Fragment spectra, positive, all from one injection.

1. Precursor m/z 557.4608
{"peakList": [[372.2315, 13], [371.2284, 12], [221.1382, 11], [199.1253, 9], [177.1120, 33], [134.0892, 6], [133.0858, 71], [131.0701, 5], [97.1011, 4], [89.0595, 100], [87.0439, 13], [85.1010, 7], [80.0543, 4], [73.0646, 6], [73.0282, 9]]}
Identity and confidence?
Fragments with one fitting formula: 89.0595 C4H9O2+, 87.0439 C4H7O2+, 85.1010 C6H13+, 73.0646 C4H9O+, 73.0282 C3H5O2+. Possible markers: 89.0595 (polyethylene glycol unit). The spectrum may be mixed. It comes off at 3.4 min. Energy setting: 35.

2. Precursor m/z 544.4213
{"peakList": [[509.3836, 100, "C30H53O6+ loss of H2O + NH3"], [459.0885, 20], [414.3925, 21, "C25H52NO3+"], [340.7984, 19], [339.2906, 22], [313.2728, 41, "C19H37O3+"], [271.1534, 24, "C14H23O5+"], [263.1778, 19, "C20H23+"], [253.1445, 36, "C17H19NO+•"], [227.1271, 31, "C12H19O4+"], [135.1164, 18], [133.0860, 29], [119.0852, 22, "C9H11+"], [109.1011, 25, "C8H13+"], [107.0853, 24, "C8H11+"], [95.0854, 22, "C7H11+"], [89.0595, 46]]}
Identity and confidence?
Ion formula C30H58NO7+; adduct and structure open. This scan alone may not settle the call. The spectrum may be mixed. It comes off at 3.4 min. Energy setting: 35.

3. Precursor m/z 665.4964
{"peakList": [[665.4965, 100, "precursor"], [593.9092, 1], [424.3782, 1], [409.2561, 1, "C21H38NaO6+"], [353.2305, 1], [350.0893, 1], [309.7618, 1], [261.2672, 1], [245.7815, 1], [221.1384, 2], [177.1121, 3], [164.8240, 1], [150.8810, 1], [145.0131, 1, "C5H5O5+"], [133.0857, 8], [131.0347, 1], [129.0693, 1, "C10H9+"], [92.8971, 1], [89.0595, 10], [87.0438, 3, "C4H7O2+"]]}
Which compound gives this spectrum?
Best ion formula, uncertain: C37H70NaO8+. The spectrum may be mixed. It comes off at 3.4 min. Energy setting: 35.

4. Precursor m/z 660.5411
{"peakList": [[607.4937, 17, "C37H67O6+ loss of 2 H2O + NH3"], [589.4832, 20, "C37H65O5+ loss of H9NO3"], [507.4044, 44], [467.3734, 100], [369.2643, 6], [351.2540, 11, "C21H35O4+"], [313.2737, 51, "C19H37O3+"], [277.2157, 9, "C18H29O2+"], [269.1751, 7, "C15H25O4+"], [229.1431, 15, "C12H21O4+"], [227.1275, 14, "C12H19O4+"], [177.1120, 14], [173.1167, 5, "C9H17O3+"], [149.1328, 5, "C11H17+"], [134.0888, 6], [133.0856, 39], [125.0957, 4, "C8H13O+"], [121.1009, 5], [117.0908, 7, "C6H13O2+"], [109.1009, 20, "C8H13+"], [97.1010, 9, "C7H13+"], [95.0853, 10, "C7H11+"], [90.0628, 5], [89.0595, 61], [87.0439, 10, "C4H7O2+"], [85.1010, 11, "C6H13+"], [83.0853, 8, "C6H11+"], [81.0697, 8, "C6H9+"]]}
Identity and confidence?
Best ion formula, uncertain: C37H74NO8+. The spectrum may be mixed. It comes off at 3.4 min. Energy setting: 35.

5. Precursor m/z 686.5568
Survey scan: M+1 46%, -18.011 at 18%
{"peakList": [[651.4824, 4], [633.5084, 23, "C39H69O6+ loss of 2 H2O + NH3"], [615.4982, 24, "C39H67O5+ loss of H9NO3"], [533.4197, 64], [493.3889, 100], [437.3627, 5, "C27H49O4+"], [369.2642, 6, "C21H37O5+"], [351.2532, 12, "C21H35O4+"], [339.2895, 72, "C21H39O3+"], [277.2159, 13, "C18H29O2+"], [269.1745, 10, "C15H25O4+"], [265.2525, 5, "C18H33O+"], [229.1432, 25, "C12H21O4+"], [227.1275, 22, "C12H19O4+"], [189.1119, 4, "C9H17O4+"], [173.1170, 7, "C9H17O3+"], [149.1322, 7, "C11H17+"], [135.1165, 9], [125.0958, 5, "C8H13O+"], [121.1010, 10], [109.1009, 26, "C8H13+"], [107.0852, 7, "C8H11+"], [97.1009, 9, "C7H13+"], [95.0853, 13, "C7H11+"], [93.0697, 8, "C7H9+"], [83.0853, 8, "C6H11+"], [81.0697, 16, "C6H9+"]]}
Annotation?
Best ion formula, uncertain: C39H76NO8+. It comes off at 3.5 min. Energy setting: 35.

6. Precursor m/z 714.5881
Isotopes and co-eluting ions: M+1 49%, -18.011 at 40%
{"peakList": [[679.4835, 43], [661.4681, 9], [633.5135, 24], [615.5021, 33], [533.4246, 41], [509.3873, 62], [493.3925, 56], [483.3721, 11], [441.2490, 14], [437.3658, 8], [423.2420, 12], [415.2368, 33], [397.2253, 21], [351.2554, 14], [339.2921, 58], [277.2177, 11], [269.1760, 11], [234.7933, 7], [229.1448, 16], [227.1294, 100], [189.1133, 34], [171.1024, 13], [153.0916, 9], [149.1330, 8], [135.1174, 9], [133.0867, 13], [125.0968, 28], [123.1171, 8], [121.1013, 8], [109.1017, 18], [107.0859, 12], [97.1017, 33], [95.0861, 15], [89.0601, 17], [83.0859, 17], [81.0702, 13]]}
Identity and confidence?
Fragments with one fitting formula: 123.1171 C9H15+, 109.1017 C8H13+, 107.0859 C8H11+, 97.1017 C7H13+, 95.0861 C7H11+, 89.0601 C4H9O2+, 83.0859 C6H11+, 81.0702 C6H9+. Possible markers: 89.0601 (polyethylene glycol unit). It comes off at 3.5 min. Energy setting: 35.

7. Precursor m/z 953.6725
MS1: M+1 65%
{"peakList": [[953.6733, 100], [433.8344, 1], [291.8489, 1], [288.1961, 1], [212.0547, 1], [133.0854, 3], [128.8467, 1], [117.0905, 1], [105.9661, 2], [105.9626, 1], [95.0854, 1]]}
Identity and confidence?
Best ion formula, uncertain: C48H98NaO16+. This ion alone may not settle the call. It comes off at 3.5 min. Energy setting: 35.

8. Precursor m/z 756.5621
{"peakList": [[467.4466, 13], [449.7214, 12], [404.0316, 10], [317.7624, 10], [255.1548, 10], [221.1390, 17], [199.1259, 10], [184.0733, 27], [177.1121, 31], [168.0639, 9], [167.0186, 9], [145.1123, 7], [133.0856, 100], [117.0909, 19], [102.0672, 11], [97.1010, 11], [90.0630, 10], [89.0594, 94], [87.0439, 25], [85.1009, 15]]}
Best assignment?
Fragments with one fitting formula: 117.0909 C6H13O2+, 97.1010 C7H13+, 89.0594 C4H9O2+, 87.0439 C4H7O2+, 85.1009 C6H13+. Possible markers: 89.0594 (polyethylene glycol unit). The spectrum may be mixed. It comes off at 3.5 min. Energy setting: 35.

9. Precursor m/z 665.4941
{"peakList": [[665.4979, 100, "precursor"], [629.3223, 2], [612.4758, 2], [450.4204, 2], [353.2308, 3], [313.2728, 3, "C19H37O3+"], [242.7660, 2], [221.1391, 4], [177.1120, 4], [175.0968, 2, "C8H15O4+"], [174.9615, 2], [154.0801, 2], [133.0859, 13], [117.0907, 2, "C6H13O2+"], [113.0597, 2, "C6H9O2+"], [89.0596, 27], [87.0439, 7, "C4H7O2+"], [80.0544, 2]]}
What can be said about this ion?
Best ion formula, uncertain: C37H70NaO8+. The spectrum may be mixed. It comes off at 3.5 min. Energy setting: 35.

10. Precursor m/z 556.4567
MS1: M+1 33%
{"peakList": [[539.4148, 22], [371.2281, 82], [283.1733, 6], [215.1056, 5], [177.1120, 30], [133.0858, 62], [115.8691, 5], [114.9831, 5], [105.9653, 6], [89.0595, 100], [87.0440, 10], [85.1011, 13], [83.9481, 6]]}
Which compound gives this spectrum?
Fragments with one fitting formula: 89.0595 C4H9O2+, 87.0440 C4H7O2+, 85.1011 C6H13+. Possible markers: 89.0595 (polyethylene glycol unit). It comes off at 3.5 min. Energy setting: 35.

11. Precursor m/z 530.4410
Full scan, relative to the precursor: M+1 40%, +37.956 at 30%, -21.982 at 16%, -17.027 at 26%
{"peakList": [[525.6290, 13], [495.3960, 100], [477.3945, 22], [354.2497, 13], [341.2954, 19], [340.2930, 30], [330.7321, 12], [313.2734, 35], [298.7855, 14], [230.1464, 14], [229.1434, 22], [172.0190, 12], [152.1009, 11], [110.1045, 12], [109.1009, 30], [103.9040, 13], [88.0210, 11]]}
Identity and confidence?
Best ion formula, uncertain: C30H60NO6+. It comes off at 3.5 min. Energy setting: 35.

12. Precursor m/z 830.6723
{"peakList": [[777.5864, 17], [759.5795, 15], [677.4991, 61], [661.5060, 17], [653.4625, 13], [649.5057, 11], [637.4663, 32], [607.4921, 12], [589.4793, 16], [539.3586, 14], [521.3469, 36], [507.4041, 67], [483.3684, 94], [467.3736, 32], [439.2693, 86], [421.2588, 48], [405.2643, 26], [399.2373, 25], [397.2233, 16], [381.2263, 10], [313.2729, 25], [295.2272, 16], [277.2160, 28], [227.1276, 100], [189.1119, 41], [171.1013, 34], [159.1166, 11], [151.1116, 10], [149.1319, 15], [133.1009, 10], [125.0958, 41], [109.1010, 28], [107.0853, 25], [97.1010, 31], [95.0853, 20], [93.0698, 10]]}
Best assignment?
Fragments with one fitting formula: 171.1013 C9H15O3+, 159.1166 C12H15+, 151.1116 C10H15O+, 149.1319 C11H17+, 125.0958 C8H13O+, 109.1010 C8H13+, 107.0853 C8H11+, 97.1010 C7H13+, 95.0853 C7H11+, 93.0698 C7H9+. The spectrum may be mixed. It comes off at 3.5 min. Energy setting: 35.

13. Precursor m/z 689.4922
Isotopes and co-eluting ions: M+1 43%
{"peakList": [[598.9001, 24], [596.8438, 22], [533.3773, 32], [519.4320, 23], [519.3643, 38, "C29H52NaO6+"], [435.2367, 23], [409.2578, 65, "C23H37O6+"], [353.2307, 55], [339.2906, 26], [182.1190, 21], [177.1112, 20], [170.2105, 19], [151.1770, 21], [133.0858, 75], [131.0925, 21], [89.0596, 100]]}
Which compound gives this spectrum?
Ion C39H70NaO8+, likely [M+Na]+ of C39H70O8; structure open. This scan alone may not settle the call. It comes off at 3.5 min. Energy setting: 35.

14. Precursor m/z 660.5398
{"peakList": [[607.4944, 6, "C37H67O6+ loss of 2 H2O + NH3"], [589.4825, 5, "C37H65O5+ loss of H9NO3"], [507.4041, 17], [467.3736, 42], [446.3054, 5], [397.2441, 5], [372.2325, 5], [313.2740, 27, "C19H37O3+"], [229.1438, 8, "C12H21O4+"], [227.1272, 5, "C12H19O4+"], [221.1380, 7], [177.1119, 21], [155.1065, 4, "C9H15O2+"], [134.0891, 10], [133.0858, 69], [117.0909, 12, "C6H13O2+"], [111.1165, 7, "C8H15+"], [109.1008, 7, "C8H13+"], [97.1009, 8, "C7H13+"], [95.0854, 6, "C7H11+"], [90.0630, 10], [89.0595, 100], [87.0439, 13, "C4H7O2+"], [85.1010, 16, "C6H13+"], [83.0854, 7, "C6H11+"]]}
Best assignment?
Best ion formula, uncertain: C37H74NO8+. The spectrum may be mixed. It comes off at 3.5 min. Energy setting: 35.

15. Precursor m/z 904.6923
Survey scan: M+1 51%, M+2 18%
{"peakList": [[888.6693, 60], [717.4683, 6], [636.3898, 9], [557.6811, 7], [429.0071, 6], [386.3726, 9], [342.3442, 14], [341.3423, 15, "C22H45O2+"], [328.6943, 6], [312.3702, 5], [297.3142, 8, "C20H41O+"], [289.9013, 6], [284.1777, 6], [254.2919, 6], [250.7690, 6], [230.1937, 5], [221.1383, 11, "C10H21O5+"], [182.8079, 5], [178.1152, 6], [177.1120, 40, "C8H17O4+"], [175.0955, 8, "C8H15O4+"], [171.2096, 5, "C12H27+"], [161.1170, 8, "C8H17O3+"], [140.9037, 5], [134.0890, 13], [133.0857, 100], [117.0908, 14, "C6H13O2+"], [111.1164, 4, "C8H15+"], [109.1009, 4, "C8H13+"], [105.8635, 4], [97.1010, 7, "C7H13+"]]}
Which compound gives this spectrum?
Tentatively CCCCCCCCCCCCCCCCCCOCCOCCOCCOCCOCCOCCOCCOCCOCCOCCOCCOCCOCCOCCO or a related isomer (C46H94O15, [M+NH4]+). It comes off at 3.5 min. Energy setting: 35.
Structure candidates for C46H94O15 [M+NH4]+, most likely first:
CCCCCCCCCCCCCCCCCCOCCOCCOCCOCCOCCOCCOCCOCCOCCOCCOCCOCCOCCOCCO (0.59)
something else (0.41)

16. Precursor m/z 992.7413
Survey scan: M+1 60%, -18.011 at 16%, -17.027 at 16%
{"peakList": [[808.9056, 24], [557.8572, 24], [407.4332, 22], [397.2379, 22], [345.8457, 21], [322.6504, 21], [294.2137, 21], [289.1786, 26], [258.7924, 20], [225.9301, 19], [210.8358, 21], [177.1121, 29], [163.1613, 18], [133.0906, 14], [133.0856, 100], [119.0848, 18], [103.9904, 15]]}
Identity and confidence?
Ion formula C50H106NO17+; adduct and structure open. This scan alone may not settle the call. Some main peaks are unassigned, so the spectrum may be mixed. It comes off at 3.5 min. Energy setting: 35.

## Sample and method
Organism: Homo sapiens
Acquired on: Obitrap ID-X Tribrid
Study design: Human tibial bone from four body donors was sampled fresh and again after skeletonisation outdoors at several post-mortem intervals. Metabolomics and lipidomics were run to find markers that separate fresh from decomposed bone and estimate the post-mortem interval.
Clinical group: deceased body donor
Time: 872 days post-mortem
Method: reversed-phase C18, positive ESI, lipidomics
Material: tibial bone
Decomposition stage: Skeletonised
Project: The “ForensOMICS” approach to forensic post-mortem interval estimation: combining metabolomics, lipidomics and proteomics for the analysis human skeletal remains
